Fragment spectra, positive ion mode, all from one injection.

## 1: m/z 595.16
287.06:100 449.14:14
Ion formula probably C27H31O15+. Confidence 0.52.
Possible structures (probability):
kaempferol-3-O-rutinoside, CC1OC(OCC2OC(Oc3c(-c4ccc(O)cc4)oc4cc(O)cc(O)c4c3=O)C(O)C(O)C2O)C(O)C(O)C1O as [M+H]+ 0.30
Cyanidin-3-O-rutinoside, CC1OC(OCC2OC(Oc3cc4c(O)cc(O)cc4[o+]c3-c3ccc(O)c(O)c3)C(O)C(O)C2O)C(O)C(O)C1O as [M]+ 0.03
none of these 0.67

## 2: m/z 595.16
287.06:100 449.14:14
Ion formula probably C27H31O15+. Confidence 0.62.

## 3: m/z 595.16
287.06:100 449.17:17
Tentatively Cyanidin-3-O-rutinoside, CC1OC(OCC2OC(Oc3cc4c(O)cc(O)cc4[o+]c3-c3ccc(O)c(O)c3)C(O)C(O)C2O)C(O)C(O)C1O or a related isomer (C27H31O15, [M]+). Confidence 0.52.
Possible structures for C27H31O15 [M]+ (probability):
Cyanidin-3-O-rutinoside, CC1OC(OCC2OC(Oc3cc4c(O)cc(O)cc4[o+]c3-c3ccc(O)c(O)c3)C(O)C(O)C2O)C(O)C(O)C1O 0.48
none of these 0.52

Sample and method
Mass spectrometer: LTQ-FT
